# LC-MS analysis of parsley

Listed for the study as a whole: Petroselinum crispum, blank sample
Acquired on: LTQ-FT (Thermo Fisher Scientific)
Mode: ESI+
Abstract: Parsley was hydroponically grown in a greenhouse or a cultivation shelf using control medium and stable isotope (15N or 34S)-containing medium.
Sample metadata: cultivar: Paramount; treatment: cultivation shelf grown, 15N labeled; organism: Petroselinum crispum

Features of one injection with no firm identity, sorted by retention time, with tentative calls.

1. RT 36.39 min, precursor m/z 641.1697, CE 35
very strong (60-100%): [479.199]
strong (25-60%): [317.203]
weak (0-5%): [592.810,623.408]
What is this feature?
Best ion formula, uncertain: C28H33O17+. This scan alone may not settle the call. Much of the strong signal is not assigned to this ion.

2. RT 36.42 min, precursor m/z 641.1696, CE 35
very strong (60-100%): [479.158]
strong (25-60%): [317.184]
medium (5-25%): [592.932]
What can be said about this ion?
Best ion formula, uncertain: C28H33O17+. This scan alone may not settle the call.

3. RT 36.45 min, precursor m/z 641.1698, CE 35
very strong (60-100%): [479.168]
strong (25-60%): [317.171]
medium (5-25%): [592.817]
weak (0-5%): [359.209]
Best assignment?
The ion is C28H33O17+. This scan alone may not settle the call. Confidence 0.90.
Chance of each structure for C28H33O17 [M]+: 0.24 Petunidin 3,5-O-diglucoside, COc1cc(-c2[o+]c3cc(O)cc(OC4OC(CO)C(O)C(O)C4O)c3cc2OC2OC(CO)C(O)C(O)C2O)cc(O)c1O; 0.03 COc1cc(-c2[o+]c3cc(OC4OC(CO)C(O)C(O)C4O)cc(O)c3cc2OC2OC(CO)C(O)C(O)C2O)cc(O)c1O; 0.73 something else

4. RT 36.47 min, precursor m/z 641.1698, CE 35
very strong (60-100%): [479.172]
medium (5-25%): [317.124 [C14H21O8+],480.266]
Best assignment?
Best ion formula, uncertain: C28H33O17+. This scan alone may not settle the call. Confidence 0.69.

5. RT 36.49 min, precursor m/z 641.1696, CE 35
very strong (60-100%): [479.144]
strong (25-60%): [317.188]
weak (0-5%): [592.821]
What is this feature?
Best ion formula, uncertain: C28H33O17+. This scan alone may not settle the call.

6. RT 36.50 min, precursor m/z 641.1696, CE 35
very strong (60-100%): [479.157 [C23H27O11+]]
medium (5-25%): [317.122,480.243]
Annotation?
Best ion formula, uncertain: C28H33O17+. This scan alone may not settle the call. Confidence 0.75.

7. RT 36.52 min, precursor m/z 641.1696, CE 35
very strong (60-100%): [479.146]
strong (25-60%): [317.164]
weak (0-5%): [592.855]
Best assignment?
Best ion formula, uncertain: C28H33O17+. This scan alone may not settle the call. Much of the strong signal is not assigned to this ion.

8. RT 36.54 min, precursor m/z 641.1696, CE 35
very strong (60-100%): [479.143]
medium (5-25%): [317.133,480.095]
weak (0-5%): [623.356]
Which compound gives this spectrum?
Best ion formula, uncertain: C28H33O17+. This scan alone may not settle the call.

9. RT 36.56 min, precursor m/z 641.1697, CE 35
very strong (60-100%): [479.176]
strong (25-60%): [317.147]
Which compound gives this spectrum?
Best ion formula, uncertain: C28H33O17+. This scan alone may not settle the call.

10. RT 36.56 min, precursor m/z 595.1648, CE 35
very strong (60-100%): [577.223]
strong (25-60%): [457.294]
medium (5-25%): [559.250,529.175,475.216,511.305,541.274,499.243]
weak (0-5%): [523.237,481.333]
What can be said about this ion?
Best ion formula, uncertain: C27H31O15+. This scan alone may not settle the call. Much of the strong signal is not assigned to this ion.

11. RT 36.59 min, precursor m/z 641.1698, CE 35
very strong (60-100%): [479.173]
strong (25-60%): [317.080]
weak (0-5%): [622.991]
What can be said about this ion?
The ion is C28H33O17+. This scan alone may not settle the call.

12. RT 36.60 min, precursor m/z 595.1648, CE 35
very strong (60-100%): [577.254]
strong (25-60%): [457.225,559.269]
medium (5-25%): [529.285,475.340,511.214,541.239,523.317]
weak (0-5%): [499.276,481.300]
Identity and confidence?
Best ion formula, uncertain: C27H31O15+. This scan alone may not settle the call. Much of the strong signal is not assigned to this ion.

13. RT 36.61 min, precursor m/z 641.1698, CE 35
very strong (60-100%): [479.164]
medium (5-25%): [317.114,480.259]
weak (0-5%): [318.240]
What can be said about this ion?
Best ion formula, uncertain: C28H33O17+. This scan alone may not settle the call.

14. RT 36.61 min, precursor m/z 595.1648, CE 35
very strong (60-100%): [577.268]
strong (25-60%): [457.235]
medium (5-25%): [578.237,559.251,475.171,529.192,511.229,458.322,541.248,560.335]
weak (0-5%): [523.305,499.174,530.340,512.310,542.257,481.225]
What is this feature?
Best ion formula, uncertain: C27H31O15+. This scan alone may not settle the call. Much of the strong signal is not assigned to this ion.

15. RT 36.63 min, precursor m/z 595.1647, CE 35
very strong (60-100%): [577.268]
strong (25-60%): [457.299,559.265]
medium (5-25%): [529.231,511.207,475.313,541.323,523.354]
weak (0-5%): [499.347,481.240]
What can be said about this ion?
Best ion formula, uncertain: C27H31O15+. This scan alone may not settle the call. Much of the strong signal is not assigned to this ion.

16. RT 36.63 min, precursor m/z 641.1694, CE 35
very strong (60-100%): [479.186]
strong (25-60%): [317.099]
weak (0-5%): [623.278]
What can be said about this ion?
Best ion formula, uncertain: C28H33O17+. This scan alone may not settle the call. Much of the strong signal is not assigned to this ion.

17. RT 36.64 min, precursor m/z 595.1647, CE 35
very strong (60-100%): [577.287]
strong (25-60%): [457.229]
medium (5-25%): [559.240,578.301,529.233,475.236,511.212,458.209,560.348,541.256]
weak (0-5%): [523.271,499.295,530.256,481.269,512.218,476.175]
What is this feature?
Best ion formula, uncertain: C27H31O15+. This scan alone may not settle the call. Much of the strong signal is not assigned to this ion.

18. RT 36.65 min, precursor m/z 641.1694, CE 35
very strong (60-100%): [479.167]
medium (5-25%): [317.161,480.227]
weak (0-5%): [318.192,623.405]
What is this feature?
The ion is C28H33O17+. This scan alone may not settle the call.

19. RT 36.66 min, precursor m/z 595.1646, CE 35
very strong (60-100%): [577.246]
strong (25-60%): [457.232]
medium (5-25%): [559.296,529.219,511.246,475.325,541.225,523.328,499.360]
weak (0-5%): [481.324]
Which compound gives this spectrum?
Best ion formula, uncertain: C27H31O15+. This scan alone may not settle the call. Much of the strong signal is not assigned to this ion.
